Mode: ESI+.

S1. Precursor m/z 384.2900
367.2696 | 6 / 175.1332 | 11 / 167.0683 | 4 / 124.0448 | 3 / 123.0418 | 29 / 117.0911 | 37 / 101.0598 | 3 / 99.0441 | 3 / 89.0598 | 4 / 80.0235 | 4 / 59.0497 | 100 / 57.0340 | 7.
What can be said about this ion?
Low-mass fragments fit 117.0911 C6H13O2+, 59.0497 C3H7O+, 57.0340 C3H5O+. Ranked ion formulas (unconfirmed): C25H38NO2+ 0.43. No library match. RT 192 s.

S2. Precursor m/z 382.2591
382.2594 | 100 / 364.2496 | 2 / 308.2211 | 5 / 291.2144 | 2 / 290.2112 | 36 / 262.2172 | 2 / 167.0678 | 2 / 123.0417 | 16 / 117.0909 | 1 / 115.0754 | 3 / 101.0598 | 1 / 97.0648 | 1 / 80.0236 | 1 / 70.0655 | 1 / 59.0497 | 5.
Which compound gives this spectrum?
C21H36NO5+; most likely C21H35NO5 as [M+H]+. No structure assigned. RT 194 s.
Peak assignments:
59.0497 C3H7O+
115.0754 C6H11O2+
262.2172 C17H28NO+
290.2112 C18H28NO2+
308.2211 C18H30NO3+
364.2496 C21H34NO4+
382.2594 C21H36NO5+ (precursor)

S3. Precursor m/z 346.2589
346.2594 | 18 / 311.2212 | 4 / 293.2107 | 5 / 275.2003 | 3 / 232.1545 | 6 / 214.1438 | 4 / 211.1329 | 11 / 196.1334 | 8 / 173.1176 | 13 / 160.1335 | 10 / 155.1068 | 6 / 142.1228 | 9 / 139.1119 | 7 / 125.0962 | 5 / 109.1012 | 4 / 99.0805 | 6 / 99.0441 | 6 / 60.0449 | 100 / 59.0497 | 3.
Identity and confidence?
Best ion formula, uncertain: C18H36NO5+. A better scan would help confirm this. RT 191 s.
Peak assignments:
99.0441 C5H7O2+
99.0805 C6H11O+
139.1119 C9H15O+
155.1068 C9H15O2+
160.1335 C8H18NO2+
173.1176 C9H17O3+
214.1438 C11H20NO3+
232.1545 C11H22NO4+
293.2107 C18H29O3+
311.2212 C18H31O4+
346.2594 C18H36NO5+ (precursor)

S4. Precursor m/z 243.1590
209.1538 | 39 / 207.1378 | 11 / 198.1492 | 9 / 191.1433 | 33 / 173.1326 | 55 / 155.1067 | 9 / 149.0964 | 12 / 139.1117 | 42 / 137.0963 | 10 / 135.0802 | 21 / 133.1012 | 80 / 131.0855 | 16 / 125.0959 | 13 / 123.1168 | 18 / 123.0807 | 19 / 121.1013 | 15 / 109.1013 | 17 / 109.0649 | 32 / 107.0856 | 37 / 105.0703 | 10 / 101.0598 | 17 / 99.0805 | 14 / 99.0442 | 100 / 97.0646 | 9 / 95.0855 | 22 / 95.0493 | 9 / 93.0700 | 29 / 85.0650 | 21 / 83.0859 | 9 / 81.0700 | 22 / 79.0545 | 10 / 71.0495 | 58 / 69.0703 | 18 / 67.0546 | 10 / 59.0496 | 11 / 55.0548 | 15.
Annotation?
C13H23O4+; most likely C13H22O4 as [M+H]+. No structure assigned. RT 197 s.
Peak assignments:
55.0548 C4H7+
59.0496 C3H7O+
67.0546 C5H7+
69.0703 C5H9+
71.0495 C4H7O+
79.0545 C6H7+
81.0700 C6H9+
83.0859 C6H11+
85.0650 C5H9O+
93.0700 C7H9+
95.0493 C6H7O+
95.0855 C7H11+
97.0646 C6H9O+
99.0442 C5H7O2+
99.0805 C6H11O+
101.0598 C5H9O2+
105.0703 C8H9+
107.0856 C8H11+
109.0649 C7H9O+
109.1013 C8H13+
123.0807 C8H11O+
123.1168 C9H15+
131.0855 C10H11+
137.0963 C9H13O+
139.1117 C9H15O+
149.0964 C10H13O+
155.1067 C9H15O2+
207.1378 C13H19O2+

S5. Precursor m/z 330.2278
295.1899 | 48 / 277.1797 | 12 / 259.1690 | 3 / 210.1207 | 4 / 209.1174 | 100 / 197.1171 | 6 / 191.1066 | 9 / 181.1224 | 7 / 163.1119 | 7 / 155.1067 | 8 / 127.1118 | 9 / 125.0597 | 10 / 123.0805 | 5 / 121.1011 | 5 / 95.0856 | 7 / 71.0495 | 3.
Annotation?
C17H32NO5+; most likely C17H28O5 as [M+NH4]+. No structure assigned. Some main peaks are unassigned, so the spectrum may be mixed. RT 206 s.

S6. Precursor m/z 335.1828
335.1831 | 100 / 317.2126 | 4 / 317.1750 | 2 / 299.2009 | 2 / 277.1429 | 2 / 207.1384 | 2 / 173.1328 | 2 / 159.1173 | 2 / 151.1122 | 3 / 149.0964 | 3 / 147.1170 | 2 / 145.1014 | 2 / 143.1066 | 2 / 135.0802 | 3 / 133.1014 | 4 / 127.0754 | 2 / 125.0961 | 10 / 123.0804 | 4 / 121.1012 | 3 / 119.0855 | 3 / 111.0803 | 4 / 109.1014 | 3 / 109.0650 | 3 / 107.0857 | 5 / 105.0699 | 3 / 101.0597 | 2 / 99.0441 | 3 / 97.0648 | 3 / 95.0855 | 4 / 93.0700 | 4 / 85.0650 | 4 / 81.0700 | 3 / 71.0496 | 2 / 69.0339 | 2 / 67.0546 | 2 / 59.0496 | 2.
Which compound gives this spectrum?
C17H28NaO5+; most likely C17H28O5 as [M+Na]+. No structure assigned. This ion alone may not settle the call. RT 200 s.
Peak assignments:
59.0496 C3H7O+
67.0546 C5H7+
69.0339 C4H5O+
71.0496 C4H7O+
81.0700 C6H9+
85.0650 C5H9O+
93.0700 C7H9+
95.0855 C7H11+
97.0648 C6H9O+
99.0441 C5H7O2+
101.0597 C5H9O2+
105.0699 C8H9+
107.0857 C8H11+
109.0650 C7H9O+
109.1014 C8H13+
111.0803 C7H11O+
119.0855 C9H11+
123.0804 C8H11O+
127.0754 C7H11O2+
135.0802 C9H11O+
143.1066 C8H15O2+
145.1014 C11H13+
147.1170 C11H15+
149.0964 C10H13O+
151.1122 C10H15O+
159.1173 C12H15+
173.1328 C13H17+
207.1384 C13H19O2+
335.1831 C17H28NaO5+ (precursor)

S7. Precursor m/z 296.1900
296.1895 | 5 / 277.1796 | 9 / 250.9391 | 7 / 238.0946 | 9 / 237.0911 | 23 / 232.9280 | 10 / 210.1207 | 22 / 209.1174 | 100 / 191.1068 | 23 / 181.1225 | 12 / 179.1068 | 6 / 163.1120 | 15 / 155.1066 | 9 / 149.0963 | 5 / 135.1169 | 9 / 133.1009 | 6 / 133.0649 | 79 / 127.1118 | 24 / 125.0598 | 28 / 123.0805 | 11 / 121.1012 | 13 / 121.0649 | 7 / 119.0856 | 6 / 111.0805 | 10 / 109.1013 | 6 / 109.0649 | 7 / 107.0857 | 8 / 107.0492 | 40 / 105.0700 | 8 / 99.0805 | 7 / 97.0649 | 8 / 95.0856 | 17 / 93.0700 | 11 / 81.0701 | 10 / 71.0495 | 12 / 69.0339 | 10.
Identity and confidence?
Low-mass fragments fit 135.1169 C10H15+, 119.0856 C9H11+, 109.1013 C8H13+, 107.0857 C8H11+, 105.0700 C8H9+, 95.0856 C7H11+, 93.0700 C7H9+, 81.0701 C6H9+, 71.0495 C4H7O+, 69.0339 C4H5O+. Formula: undetermined. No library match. RT 201 s.

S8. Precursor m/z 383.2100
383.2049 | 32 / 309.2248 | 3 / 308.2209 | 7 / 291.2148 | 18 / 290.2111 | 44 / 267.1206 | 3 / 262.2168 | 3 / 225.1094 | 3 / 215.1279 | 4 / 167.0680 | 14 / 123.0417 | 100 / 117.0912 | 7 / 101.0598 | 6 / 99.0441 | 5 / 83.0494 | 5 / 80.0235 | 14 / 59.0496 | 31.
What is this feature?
Low-mass fragments fit 117.0912 C6H13O2+, 101.0598 C5H9O2+, 59.0496 C3H7O+. Formula: undetermined. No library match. RT 193 s.

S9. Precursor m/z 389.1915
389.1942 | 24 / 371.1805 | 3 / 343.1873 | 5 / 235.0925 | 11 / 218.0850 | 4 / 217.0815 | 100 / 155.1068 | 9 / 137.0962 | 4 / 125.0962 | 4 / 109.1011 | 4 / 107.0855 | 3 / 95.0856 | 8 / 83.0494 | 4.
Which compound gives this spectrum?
Best ion formula, uncertain: C20H30NaO6+. This ion alone may not settle the call. RT 206 s.

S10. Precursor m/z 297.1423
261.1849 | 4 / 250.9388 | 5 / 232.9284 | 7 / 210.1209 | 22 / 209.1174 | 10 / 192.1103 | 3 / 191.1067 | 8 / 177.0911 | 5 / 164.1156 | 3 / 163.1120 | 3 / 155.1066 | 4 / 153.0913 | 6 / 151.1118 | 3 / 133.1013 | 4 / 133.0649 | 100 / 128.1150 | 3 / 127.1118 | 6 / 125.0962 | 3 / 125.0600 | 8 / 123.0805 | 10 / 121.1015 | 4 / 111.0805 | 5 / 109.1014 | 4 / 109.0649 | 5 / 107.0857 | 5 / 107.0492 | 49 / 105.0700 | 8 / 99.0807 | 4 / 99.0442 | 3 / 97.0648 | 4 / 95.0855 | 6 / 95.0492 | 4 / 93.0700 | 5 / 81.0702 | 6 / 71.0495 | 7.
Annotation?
Low-mass fragments fit 127.1118 C8H15O+, 125.0600 C7H9O2+, 123.0805 C8H11O+, 111.0805 C7H11O+, 107.0857 C8H11+, 105.0700 C8H9+, 95.0855 C7H11+, 81.0702 C6H9+, 71.0495 C4H7O+. Formula: undetermined. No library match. RT 203 s.

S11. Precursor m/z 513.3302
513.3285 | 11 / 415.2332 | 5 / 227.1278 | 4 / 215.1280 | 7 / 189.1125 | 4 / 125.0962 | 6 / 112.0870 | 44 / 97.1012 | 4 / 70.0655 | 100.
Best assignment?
Best ion formula, uncertain: C23H50N2O8P+. This ion alone may not settle the call. RT 200 s.
Peak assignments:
70.0655 C4H8N+
215.1280 C11H19O4+
227.1278 C12H19O4+
513.3285 C23H50N2O8P+ (precursor)

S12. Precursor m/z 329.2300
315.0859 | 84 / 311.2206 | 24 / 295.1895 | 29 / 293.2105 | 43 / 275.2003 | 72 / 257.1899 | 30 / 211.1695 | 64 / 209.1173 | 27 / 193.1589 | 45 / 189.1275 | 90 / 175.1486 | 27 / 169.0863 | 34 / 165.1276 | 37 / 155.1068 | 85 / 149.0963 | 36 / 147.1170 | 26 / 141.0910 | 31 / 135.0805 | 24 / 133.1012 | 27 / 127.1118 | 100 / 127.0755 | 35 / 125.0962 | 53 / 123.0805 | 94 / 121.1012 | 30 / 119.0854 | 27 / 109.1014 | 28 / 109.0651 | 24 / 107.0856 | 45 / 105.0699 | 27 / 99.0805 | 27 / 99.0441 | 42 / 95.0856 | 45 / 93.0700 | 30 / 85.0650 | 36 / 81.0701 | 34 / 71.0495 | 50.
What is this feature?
C18H33O5+; most likely C18H32O5 as [M+H]+. No structure assigned. RT 195 s.
Peak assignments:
71.0495 C4H7O+
81.0701 C6H9+
85.0650 C5H9O+
93.0700 C7H9+
95.0856 C7H11+
99.0441 C5H7O2+
99.0805 C6H11O+
105.0699 C8H9+
107.0856 C8H11+
109.0651 C7H9O+
109.1014 C8H13+
119.0854 C9H11+
123.0805 C8H11O+
127.0755 C7H11O2+
127.1118 C8H15O+
135.0805 C9H11O+
141.0910 C8H13O2+
147.1170 C11H15+
149.0963 C10H13O+
155.1068 C9H15O2+
165.1276 C11H17O+
169.0863 C9H13O3+
175.1486 C13H19+
193.1589 C13H21O+
211.1695 C13H23O2+
257.1899 C18H25O+
275.2003 C18H27O2+
293.2105 C18H29O3+
295.1895 C17H27O4+
311.2206 C18H31O4+

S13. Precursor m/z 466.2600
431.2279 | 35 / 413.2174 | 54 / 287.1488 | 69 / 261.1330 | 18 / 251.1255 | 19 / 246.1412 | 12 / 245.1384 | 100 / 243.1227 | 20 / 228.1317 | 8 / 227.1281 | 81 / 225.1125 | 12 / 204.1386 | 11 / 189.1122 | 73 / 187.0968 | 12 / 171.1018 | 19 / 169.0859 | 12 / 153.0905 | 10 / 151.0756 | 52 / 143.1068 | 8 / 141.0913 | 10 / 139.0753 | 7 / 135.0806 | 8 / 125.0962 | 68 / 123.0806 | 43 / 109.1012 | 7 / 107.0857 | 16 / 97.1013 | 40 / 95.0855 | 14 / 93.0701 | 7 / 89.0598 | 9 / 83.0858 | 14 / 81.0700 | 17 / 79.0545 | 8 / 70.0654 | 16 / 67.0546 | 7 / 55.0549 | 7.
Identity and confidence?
Low-mass fragments fit 171.1018 C9H15O3+, 143.1068 C8H15O2+, 141.0913 C8H13O2+, 135.0806 C9H11O+, 123.0806 C8H11O+, 109.1012 C8H13+, 107.0857 C8H11+, 97.1013 C7H13+, 95.0855 C7H11+, 93.0701 C7H9+, 89.0598 C4H9O2+, 83.0858 C6H11+, 81.0700 C6H9+, 79.0545 C6H7+, 70.0654 C4H8N+, 67.0546 C5H7+, 55.0549 C4H7+. Often a marker: 70.0654 (proline immonium); isomers are possible. Formula: undetermined. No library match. RT 204 s.

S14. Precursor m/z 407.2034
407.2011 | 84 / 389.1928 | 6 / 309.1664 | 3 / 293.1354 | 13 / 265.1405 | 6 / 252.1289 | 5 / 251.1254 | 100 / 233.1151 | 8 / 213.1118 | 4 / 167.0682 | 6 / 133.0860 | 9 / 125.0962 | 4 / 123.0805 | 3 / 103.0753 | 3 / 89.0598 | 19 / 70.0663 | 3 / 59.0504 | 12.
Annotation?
Low-mass fragments fit 89.0598 C4H9O2+. Often a marker: 89.0598 (polyethylene glycol unit); isomers are possible. Ranked ion formulas (unconfirmed): C20H32NaO7+ 0.48. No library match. RT 196 s.

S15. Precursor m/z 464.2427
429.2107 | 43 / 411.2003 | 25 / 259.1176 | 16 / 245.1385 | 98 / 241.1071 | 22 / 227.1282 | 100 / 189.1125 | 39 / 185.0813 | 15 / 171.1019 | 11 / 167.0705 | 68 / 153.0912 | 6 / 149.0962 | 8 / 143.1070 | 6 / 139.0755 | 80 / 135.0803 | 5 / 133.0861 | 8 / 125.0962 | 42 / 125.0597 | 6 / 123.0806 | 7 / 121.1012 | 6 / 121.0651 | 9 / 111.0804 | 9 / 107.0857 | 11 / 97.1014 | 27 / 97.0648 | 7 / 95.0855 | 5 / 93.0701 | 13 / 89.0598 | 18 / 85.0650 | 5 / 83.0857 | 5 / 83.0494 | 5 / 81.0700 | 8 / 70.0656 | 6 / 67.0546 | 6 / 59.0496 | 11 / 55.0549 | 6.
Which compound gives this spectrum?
Low-mass fragments fit 171.1019 C9H15O3+, 149.0962 C10H13O+, 143.1070 C8H15O2+, 125.0597 C7H9O2+, 123.0806 C8H11O+, 121.0651 C8H9O+, 107.0857 C8H11+, 97.1014 C7H13+, 97.0648 C6H9O+, 95.0855 C7H11+, 93.0701 C7H9+, 89.0598 C4H9O2+, 85.0650 C5H9O+, 83.0857 C6H11+, 83.0494 C5H7O+, 81.0700 C6H9+, 70.0656 C4H8N+, 67.0546 C5H7+, 59.0496 C3H7O+, 55.0549 C4H7+. Often a marker: 89.0598 (polyethylene glycol unit); isomers are possible. Ranked ion formulas (unconfirmed): C21H39NO8P+ 0.11. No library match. RT 205 s.

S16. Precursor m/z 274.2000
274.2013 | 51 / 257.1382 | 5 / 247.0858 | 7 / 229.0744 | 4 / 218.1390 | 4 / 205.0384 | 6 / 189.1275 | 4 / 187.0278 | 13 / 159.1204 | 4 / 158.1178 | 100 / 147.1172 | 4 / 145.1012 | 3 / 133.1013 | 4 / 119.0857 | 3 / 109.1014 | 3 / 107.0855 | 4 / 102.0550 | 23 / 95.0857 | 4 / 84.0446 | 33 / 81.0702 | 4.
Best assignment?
Best ion formula, uncertain: C14H28NO4+. RT 205 s.
Peak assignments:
81.0702 C6H9+
84.0446 C4H6NO+
102.0550 C4H8NO2+
107.0855 C8H11+
158.1178 C8H16NO2+
274.2013 C14H28NO4+ (precursor)

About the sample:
Sample origin: Homo sapiens
MS platform: Q Exactive
Preparation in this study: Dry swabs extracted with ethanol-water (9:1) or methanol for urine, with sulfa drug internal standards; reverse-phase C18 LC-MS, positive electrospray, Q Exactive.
This injection: material: anal region; method: C18 positive ESI, Q Exactive; clinical group: healthy; extract: ethanol-water (9:1)
Data set: Amerindians UrbanizationGradient
Accession: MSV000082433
